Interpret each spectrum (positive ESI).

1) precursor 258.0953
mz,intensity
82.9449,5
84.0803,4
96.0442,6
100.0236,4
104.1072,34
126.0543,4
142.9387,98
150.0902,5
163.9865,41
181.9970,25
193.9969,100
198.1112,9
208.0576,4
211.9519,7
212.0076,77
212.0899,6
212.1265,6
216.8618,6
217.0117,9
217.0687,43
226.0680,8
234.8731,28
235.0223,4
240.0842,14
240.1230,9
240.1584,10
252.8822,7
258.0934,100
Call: Ion formula probably C9H17NNaO6+. This ion alone may not settle the call. Much of the strong signal is not assigned to this ion. RT 0.7 min.

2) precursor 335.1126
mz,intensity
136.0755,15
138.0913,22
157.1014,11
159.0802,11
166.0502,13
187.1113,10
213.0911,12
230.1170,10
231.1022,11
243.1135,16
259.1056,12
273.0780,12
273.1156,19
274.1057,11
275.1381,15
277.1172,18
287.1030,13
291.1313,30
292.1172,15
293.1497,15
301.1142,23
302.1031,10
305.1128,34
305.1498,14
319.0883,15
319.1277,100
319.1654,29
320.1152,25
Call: Neutral losses: C6H8O6 to 159.0802. Fragments with one fitting formula: 157.1014 C12H13+, 138.0913 C8H12NO+, 136.0755 C8H10NO+. RT 3.1 min.

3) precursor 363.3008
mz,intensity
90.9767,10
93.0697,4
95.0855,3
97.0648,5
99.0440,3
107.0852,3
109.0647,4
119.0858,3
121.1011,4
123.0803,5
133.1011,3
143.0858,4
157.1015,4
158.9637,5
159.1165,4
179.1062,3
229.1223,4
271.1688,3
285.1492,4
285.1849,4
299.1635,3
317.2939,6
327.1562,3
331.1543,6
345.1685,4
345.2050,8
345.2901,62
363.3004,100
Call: Neutral losses: H2O to 345.2901. Tentative formulas, best first: C22H39N2O2+ 0.94. If right, neutral C22H38N2O2, [M+H]+. Under C22H39N2O2+: fragment formulas: 345.2901 C22H37N2O+, 179.1062 C11H15O2+, 159.1165 C12H15+, 157.1015 C12H13+, 143.0858 C11H11+, 133.1011 C10H13+, 121.1011 C9H13+, 119.0858 C9H11+, 109.0647 C7H9O+, 107.0852 C8H11+, 99.0440 C5H7O2+, 97.0648 C6H9O+, 95.0855 C7H11+, 93.0697 C7H9+. RT 9.0 min.

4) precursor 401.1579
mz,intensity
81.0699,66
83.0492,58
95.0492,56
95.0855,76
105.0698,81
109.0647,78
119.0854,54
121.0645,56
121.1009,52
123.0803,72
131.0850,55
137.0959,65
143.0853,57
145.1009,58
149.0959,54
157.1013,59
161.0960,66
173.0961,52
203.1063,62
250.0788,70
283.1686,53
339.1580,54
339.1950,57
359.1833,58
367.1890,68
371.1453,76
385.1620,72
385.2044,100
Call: Ion C20H26NaO7+, likely [M+Na]+ of C20H26O7; structure open. This ion alone may not settle the call. RT 7.6 min.
Fragment ions: 283.1686: C19H23O2+; 203.1063: C13H15O2+; 173.0961: C12H13O+; 161.0960: C11H13O+; 157.1013: C12H13+; 149.0959: C10H13O+; 145.1009: C11H13+; 143.0853: C11H11+; 137.0959: C9H13O+; 131.0850: C10H11+; 121.1009: C9H13+; 121.0645: C8H9O+; 119.0854: C9H11+; 109.0647: C7H9O+; 105.0698: C8H9+; 95.0855: C7H11+; 95.0492: C6H7O+; 83.0492: C5H7O+; 81.0699: C6H9+

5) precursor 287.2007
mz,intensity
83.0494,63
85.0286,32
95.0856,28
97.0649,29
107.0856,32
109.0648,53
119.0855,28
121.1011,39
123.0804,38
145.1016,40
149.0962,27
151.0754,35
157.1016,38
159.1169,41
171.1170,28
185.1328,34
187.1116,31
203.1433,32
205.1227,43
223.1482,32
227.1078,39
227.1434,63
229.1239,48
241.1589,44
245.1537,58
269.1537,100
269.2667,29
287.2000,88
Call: Ion formula probably C19H27O2+. RT 9.4 min.
Fragment ions: 287.2000: C19H27O2+ precursor; 245.1537: C16H21O2+ (loss of C3H6); 241.1589: C17H21O+ (loss of C2H6O); 227.1434: C16H19O+ (loss of C3H8O); 223.1482: C17H19+ (loss of C2H8O2); 205.1227: C13H17O2+ (loss of C6H10); 203.1433: C14H19O+ (loss of C5H8O); 187.1116: C13H15O+; 185.1328: C14H17+; 171.1170: C13H15+; 159.1169: C12H15+; 157.1016: C12H13+; 151.0754: C9H11O2+; 149.0962: C10H13O+; 145.1016: C11H13+; 121.1011: C9H13+; 119.0855: C9H11+; 109.0648: C7H9O+; 107.0856: C8H11+; 97.0649: C6H9O+; 95.0856: C7H11+; 85.0286: C4H5O2+; 83.0494: C5H7O+

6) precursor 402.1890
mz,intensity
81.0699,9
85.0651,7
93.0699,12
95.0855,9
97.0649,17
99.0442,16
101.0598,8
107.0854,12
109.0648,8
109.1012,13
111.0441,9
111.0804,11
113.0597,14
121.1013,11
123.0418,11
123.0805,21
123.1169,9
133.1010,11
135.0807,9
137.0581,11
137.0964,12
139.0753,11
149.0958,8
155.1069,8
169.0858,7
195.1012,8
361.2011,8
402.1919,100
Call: Fragments with one fitting formula: 155.1069 C9H15O2+, 149.0958 C10H13O+, 137.0964 C9H13O+, 135.0807 C9H11O+, 133.1010 C10H13+, 123.1169 C9H15+, 121.1013 C9H13+, 113.0597 C6H9O2+, 111.0804 C7H11O+, 111.0441 C6H7O2+, 109.1012 C8H13+, 109.0648 C7H9O+, 107.0854 C8H11+, 101.0598 C5H9O2+, 99.0442 C5H7O2+, 97.0649 C6H9O+, 95.0855 C7H11+, 93.0699 C7H9+, 85.0651 C5H9O+, 81.0699 C6H9+. RT 9.2 min.

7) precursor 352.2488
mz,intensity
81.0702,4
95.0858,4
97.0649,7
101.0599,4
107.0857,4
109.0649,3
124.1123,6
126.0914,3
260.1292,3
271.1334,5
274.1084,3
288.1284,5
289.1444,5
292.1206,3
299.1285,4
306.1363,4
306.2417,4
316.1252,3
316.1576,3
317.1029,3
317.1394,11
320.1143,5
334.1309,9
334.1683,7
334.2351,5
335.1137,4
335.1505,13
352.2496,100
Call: Ion formula probably C20H34NO4+. RT 4.9 min.

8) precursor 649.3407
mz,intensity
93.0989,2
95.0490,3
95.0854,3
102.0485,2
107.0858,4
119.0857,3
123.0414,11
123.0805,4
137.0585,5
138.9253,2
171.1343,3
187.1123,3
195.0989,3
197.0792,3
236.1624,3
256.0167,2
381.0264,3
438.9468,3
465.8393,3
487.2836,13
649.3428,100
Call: Ion formula C29H54NaO14+; adduct and structure open. Class: Glycerolipids. This ion alone may not settle the call. RT 9.6 min.
Fragment ions: 649.3428: C29H54NaO14+ precursor; 197.0792: C8H14NaO4+; 195.0989: C9H16NaO3+; 187.1123: C13H15O+; 123.0414: C5H8NaO2+; 119.0857: C9H11+; 107.0858: C8H11+; 95.0854: C7H11+; 95.0490: C6H7O+

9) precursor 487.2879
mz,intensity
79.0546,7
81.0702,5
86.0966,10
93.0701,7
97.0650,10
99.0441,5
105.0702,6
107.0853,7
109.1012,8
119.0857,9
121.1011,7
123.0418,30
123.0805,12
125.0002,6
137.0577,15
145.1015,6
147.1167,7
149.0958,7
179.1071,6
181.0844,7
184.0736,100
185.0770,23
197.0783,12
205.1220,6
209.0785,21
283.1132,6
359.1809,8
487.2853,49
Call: Fragments with one fitting formula: 149.0958 C10H13O+, 147.1167 C11H15+, 145.1015 C11H13+, 121.1011 C9H13+, 119.0857 C9H11+, 109.1012 C8H13+, 107.0853 C8H11+, 105.0702 C8H9+, 99.0441 C5H7O2+, 97.0650 C6H9O+, 93.0701 C7H9+, 86.0966 C5H12N+, 81.0702 C6H9+, 79.0546 C6H7+. RT 10.1 min.

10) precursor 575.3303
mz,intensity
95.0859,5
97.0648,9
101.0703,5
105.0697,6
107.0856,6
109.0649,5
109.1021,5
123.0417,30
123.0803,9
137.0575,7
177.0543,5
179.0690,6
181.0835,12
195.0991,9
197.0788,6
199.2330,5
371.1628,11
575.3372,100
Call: Fragments with one fitting formula: 109.0649 C7H9O+, 107.0856 C8H11+, 105.0697 C8H9+, 97.0648 C6H9O+, 95.0859 C7H11+. RT 10.3 min.

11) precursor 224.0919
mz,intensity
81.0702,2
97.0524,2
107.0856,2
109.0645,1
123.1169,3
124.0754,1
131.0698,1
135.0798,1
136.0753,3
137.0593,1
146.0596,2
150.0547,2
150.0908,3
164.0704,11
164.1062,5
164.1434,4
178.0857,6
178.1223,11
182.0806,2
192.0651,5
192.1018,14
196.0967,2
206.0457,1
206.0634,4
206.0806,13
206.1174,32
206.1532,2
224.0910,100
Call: Ion C11H14NO4+, likely [M+H]+ of C11H13NO4; structure open. RT 3.6 min.

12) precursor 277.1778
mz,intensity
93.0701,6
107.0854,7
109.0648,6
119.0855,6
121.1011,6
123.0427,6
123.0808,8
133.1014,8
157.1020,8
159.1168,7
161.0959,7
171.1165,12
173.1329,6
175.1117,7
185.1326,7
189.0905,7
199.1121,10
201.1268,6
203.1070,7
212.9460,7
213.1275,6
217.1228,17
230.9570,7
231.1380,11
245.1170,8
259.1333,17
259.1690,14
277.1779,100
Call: Fragments with one fitting formula: 171.1165 C13H15+, 121.1011 C9H13+, 109.0648 C7H9O+, 107.0854 C8H11+, 93.0701 C7H9+. RT 8.3 min.

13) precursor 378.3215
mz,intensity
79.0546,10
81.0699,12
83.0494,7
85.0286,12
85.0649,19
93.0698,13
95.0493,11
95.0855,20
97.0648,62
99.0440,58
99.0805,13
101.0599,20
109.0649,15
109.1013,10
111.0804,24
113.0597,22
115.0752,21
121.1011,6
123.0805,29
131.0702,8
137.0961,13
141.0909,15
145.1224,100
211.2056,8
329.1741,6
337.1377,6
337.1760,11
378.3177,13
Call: Ion formula probably C20H44NO5+. RT 10.3 min.
Fragment ions: 378.3177: C20H44NO5+ precursor; 145.1224: C8H17O2+; 141.0909: C8H13O2+; 137.0961: C9H13O+; 131.0702: C6H11O3+; 121.1011: C9H13+; 115.0752: C6H11O2+; 113.0597: C6H9O2+; 111.0804: C7H11O+; 109.1013: C8H13+; 109.0649: C7H9O+; 101.0599: C5H9O2+; 99.0805: C6H11O+; 99.0440: C5H7O2+; 97.0648: C6H9O+; 95.0855: C7H11+; 95.0493: C6H7O+; 93.0698: C7H9+; 85.0649: C5H9O+; 85.0286: C4H5O2+; 83.0494: C5H7O+; 81.0699: C6H9+; 79.0546: C6H7+

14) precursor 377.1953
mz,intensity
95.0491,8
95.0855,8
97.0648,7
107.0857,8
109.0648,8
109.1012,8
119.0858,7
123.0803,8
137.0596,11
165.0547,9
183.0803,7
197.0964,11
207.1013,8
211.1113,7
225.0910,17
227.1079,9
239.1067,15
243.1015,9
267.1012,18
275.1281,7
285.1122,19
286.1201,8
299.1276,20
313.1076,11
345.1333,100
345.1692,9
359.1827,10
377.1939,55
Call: Ion C21H29O6+, likely [M+H]+ of C21H28O6; structure open. Much of the strong signal is not assigned to this ion. RT 9.4 min.

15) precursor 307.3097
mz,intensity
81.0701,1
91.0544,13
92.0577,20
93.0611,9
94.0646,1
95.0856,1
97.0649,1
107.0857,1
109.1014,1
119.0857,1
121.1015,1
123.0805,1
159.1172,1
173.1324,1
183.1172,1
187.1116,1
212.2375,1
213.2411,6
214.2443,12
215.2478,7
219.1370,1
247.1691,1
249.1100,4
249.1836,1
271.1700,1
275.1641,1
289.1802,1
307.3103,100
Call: Fragments with one fitting formula: 109.1014 C8H13+, 107.0857 C8H11+, 97.0649 C6H9O+, 91.0544 C7H7+. Commonly read as 91.0544 (benzyl or tropylium), though other structures fit. RT 10.1 min.

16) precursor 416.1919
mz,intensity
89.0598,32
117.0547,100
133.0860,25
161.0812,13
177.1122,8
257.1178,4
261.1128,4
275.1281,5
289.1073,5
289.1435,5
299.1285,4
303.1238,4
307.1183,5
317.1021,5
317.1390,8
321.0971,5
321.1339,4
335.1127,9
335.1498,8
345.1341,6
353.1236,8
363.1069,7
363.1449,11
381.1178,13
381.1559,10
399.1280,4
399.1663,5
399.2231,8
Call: Ion formula probably C19H30NO9+. RT 4.4 min.
Ranked candidates for C19H26O9 [M+NH4]+: COC(=O)COCCOCCOCCOCCOC(=O)C(=O)c1ccccc1 (0.31); none of these (0.69)
Fragment ions: 399.1663: C19H27O9+ (loss of NH3); 363.1449: C19H23O7+ (loss of 2 H2O + NH3); 353.1236: C17H21O8+ (loss of C2H9NO); 345.1341: C19H21O6+ (loss of H9NO3); 335.1498: C18H23O6+ (loss of CH7NO3); 335.1127: C17H19O7+ (loss of C2H11NO2); 321.0971: C16H17O7+ (loss of C3H13NO2); 317.1390: C18H21O5+ (loss of CH9NO4); 317.1021: C17H17O6+ (loss of C2H13NO3); 307.1183: C16H19O6+; 299.1285: C18H19O4+; 289.1435: C17H21O4+; 289.1073: C16H17O5+; 275.1281: C16H19O4+; 257.1178: C16H17O3+; 177.1122: C8H17O4+; 161.0812: C7H13O4+; 133.0860: C6H13O3+; 117.0547: C5H9O3+; 89.0598: C4H9O2+

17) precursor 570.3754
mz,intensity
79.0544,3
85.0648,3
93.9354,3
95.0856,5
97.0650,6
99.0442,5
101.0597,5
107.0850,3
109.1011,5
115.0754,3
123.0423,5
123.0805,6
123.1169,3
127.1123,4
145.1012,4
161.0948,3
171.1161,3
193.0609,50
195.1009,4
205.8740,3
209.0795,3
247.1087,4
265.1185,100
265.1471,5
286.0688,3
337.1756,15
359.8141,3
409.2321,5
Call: Fragments with one fitting formula: 109.1011 C8H13+, 101.0597 C5H9O2+, 99.0442 C5H7O2+, 97.0650 C6H9O+, 95.0856 C7H11+. RT 10.3 min.

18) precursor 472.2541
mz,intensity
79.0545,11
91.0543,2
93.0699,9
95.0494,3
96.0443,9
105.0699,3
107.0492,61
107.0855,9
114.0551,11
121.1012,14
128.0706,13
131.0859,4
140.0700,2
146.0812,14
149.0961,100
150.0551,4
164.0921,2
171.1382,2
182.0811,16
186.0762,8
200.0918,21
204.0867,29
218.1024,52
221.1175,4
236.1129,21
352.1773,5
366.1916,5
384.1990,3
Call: Ion formula probably C23H38NO9+. RT 9.3 min.
Fragment ions: 366.1916: C19H28NO6+; 236.1129: C9H18NO6+; 218.1024: C9H16NO5+; 204.0867: C8H14NO5+; 200.0918: C9H14NO4+; 186.0762: C8H12NO4+; 182.0811: C9H12NO3+; 150.0551: C8H8NO2+; 149.0961: C10H13O+; 146.0812: C6H12NO3+; 131.0859: C10H11+; 128.0706: C6H10NO2+; 121.1012: C9H13+; 114.0551: C5H8NO2+; 107.0855: C8H11+; 107.0492: C7H7O+; 96.0443: C5H6NO+; 93.0699: C7H9+; 79.0545: C6H7+

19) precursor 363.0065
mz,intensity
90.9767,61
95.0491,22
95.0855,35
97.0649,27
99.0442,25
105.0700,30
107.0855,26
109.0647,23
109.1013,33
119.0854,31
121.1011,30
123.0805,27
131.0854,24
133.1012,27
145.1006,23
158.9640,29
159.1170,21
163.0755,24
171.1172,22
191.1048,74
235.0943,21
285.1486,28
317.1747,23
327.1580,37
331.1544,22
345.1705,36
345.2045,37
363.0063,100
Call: Fragments with one fitting formula: 159.1170 C12H15+, 133.1012 C10H13+, 131.0854 C10H11+, 121.1011 C9H13+, 119.0854 C9H11+, 109.1013 C8H13+, 109.0647 C7H9O+, 107.0855 C8H11+, 105.0700 C8H9+, 99.0442 C5H7O2+, 97.0649 C6H9O+, 95.0855 C7H11+, 95.0491 C6H7O+. RT 9.0 min.

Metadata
Source given for the study: environmental samples
MS platform: Q Exactive
Preparation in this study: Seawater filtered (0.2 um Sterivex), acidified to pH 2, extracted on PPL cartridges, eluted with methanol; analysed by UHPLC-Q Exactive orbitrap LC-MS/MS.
This injection: extract: PPL solid-phase extraction, methanol eluate; material: seawater dissolved organic matter extract
Project: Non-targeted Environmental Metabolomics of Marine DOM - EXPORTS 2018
